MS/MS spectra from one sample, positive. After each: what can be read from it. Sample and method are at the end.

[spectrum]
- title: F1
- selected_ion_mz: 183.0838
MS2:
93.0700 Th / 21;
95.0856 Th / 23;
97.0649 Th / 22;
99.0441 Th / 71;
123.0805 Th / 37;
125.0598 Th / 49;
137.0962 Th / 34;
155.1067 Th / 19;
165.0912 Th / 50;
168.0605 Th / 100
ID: Ion formula probably C10H15OS+. Retention 196 s.
Peaks: 93.0700 C7H9+ loss of C3H6OS | 95.0856 C7H11+ loss of C3H4OS | 97.0649 C6H9O+ loss of C4H6S | 123.0805 C8H11O+ loss of C2H4S | 137.0962 C9H13O+ loss of CH2S | 168.0605 C9H12OS+•

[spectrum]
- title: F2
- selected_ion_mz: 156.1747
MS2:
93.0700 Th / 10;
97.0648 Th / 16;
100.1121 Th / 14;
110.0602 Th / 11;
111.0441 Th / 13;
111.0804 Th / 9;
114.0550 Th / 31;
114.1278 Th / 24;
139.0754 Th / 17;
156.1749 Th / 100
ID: Composition C10H22N+; not identified further. May be an in-source fragment. Retention 197 s.

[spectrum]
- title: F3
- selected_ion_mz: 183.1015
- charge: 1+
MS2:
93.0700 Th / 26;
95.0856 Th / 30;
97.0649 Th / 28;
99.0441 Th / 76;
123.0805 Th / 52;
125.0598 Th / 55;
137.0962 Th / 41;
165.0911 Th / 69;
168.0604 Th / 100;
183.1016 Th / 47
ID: Composition C10H15O3+; not identified further. Retention 200 s.
Peaks: 93.0700 C7H9+ loss of C3H6O3 | 95.0856 C7H11+ loss of C3H4O3 | 97.0649 C6H9O+ loss of C4H6O2 | 99.0441 C5H7O2+ loss of C5H8O | 123.0805 C8H11O+ loss of C2H4O2 | 125.0598 C7H9O2+ loss of C3H6O | 137.0962 C9H13O+ loss of CH2O2 | 165.0911 C10H13O2+ loss of H2O | 183.1016 C10H15O3+ (precursor)

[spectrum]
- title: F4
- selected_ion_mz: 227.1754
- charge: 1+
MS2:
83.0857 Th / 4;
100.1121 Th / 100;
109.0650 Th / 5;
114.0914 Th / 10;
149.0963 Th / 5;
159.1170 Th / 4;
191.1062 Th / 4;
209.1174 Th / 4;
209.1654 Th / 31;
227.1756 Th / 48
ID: Composition C12H23N2O2+; not identified further. A better scan would help confirm this. Retention 202 s.
Peaks: 100.1121 C6H14N+ loss of C6H9NO2 | 109.0650 C7H9O+ loss of C5H14N2O | 114.0914 C6H12NO+ loss of C6H11NO | 149.0963 C10H13O+ loss of C2H10N2O | 209.1654 C12H21N2O+ loss of H2O | 227.1756 C12H23N2O2+ (precursor)

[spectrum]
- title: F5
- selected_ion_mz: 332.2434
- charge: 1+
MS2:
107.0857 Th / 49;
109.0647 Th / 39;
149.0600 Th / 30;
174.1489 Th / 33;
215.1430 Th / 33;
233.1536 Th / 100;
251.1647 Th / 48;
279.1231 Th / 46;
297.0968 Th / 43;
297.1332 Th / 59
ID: Ion formula probably C17H34NO5+. Retention 203 s.
Peaks: 107.0857 C8H11+ | 109.0647 C7H9O+ | 149.0600 C9H9O2+ loss of C8H25NO3 | 174.1489 C9H20NO2+ loss of C8H14O3 | 215.1430 C15H19O+ loss of C2H15NO4 | 233.1536 C15H21O2+ loss of C2H13NO3 | 251.1647 C15H23O3+ loss of C2H11NO2

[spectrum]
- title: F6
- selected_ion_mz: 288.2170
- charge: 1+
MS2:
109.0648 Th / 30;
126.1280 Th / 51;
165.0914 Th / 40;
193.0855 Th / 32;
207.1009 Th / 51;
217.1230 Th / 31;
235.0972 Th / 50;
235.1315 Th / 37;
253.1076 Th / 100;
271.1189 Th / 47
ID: Ion formula probably C15H30NO4+. Another ion of the same compound would help confirm this. Retention 203 s.

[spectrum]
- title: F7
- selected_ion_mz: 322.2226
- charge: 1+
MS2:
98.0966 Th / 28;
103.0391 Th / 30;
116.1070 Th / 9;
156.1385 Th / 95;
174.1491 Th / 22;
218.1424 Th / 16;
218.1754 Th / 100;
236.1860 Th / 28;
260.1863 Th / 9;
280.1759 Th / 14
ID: Neutral losses: C3H6 to 280.1759. Ranked ion formulas (unconfirmed): C15H32NO6+, score 0.73. Assuming C15H32NO6+: assigned ions: 280.1759 C12H26NO6+, 260.1863 C13H26NO4+, 236.1860 C11H26NO4+, 218.1754 C11H24NO3+, 174.1491 C9H20NO2+, 156.1385 C9H18NO+, 103.0391 C4H7O3+. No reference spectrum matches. Retention 206 s.

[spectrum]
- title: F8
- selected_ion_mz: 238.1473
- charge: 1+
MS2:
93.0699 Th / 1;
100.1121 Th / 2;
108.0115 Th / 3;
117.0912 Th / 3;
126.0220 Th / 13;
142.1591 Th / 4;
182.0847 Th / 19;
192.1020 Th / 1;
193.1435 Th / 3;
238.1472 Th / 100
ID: [M+H]+ of C10H23NO3S, probably 2-(dibutylamino)ethanesulfonic acid, CCCCN(CCCC)CCS(=O)(=O)O. Class: Organic sulfonic acids and derivatives. Retention 206 s.
Chance of each structure for C10H23NO3S [M+H]+: 2-(dibutylamino)ethanesulfonic acid, CCCCN(CCCC)CCS(=O)(=O)O, p=0.72 | something else, p=0.28
Peaks: 93.0699 C7H9+ loss of C3H15NO3S | 100.1121 C6H14N+ loss of C4H10O3S | 108.0115 C2H6NO2S+ loss of C8H18O | 117.0912 C6H13O2+ loss of C4H11NOS | 126.0220 C2H8NO3S+ loss of C8H16 | 142.1591 C9H20N+ from *CN(CCCC)CCCC | 182.0847 C6H16NO3S+ from *N(CCCC)CCS(=O)(=O)O | 238.1472 C10H24NO3S+ (precursor)

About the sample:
Source given for the study: environmental samples
Mass spectrometer: Q Exactive
Study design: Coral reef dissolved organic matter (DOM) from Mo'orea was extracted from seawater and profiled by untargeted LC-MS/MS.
Setting: coral reef, Mo'orea
Method: Q Exactive LC-MS/MS, PPL extract
Material: seawater DOM (PPL extract)
Project: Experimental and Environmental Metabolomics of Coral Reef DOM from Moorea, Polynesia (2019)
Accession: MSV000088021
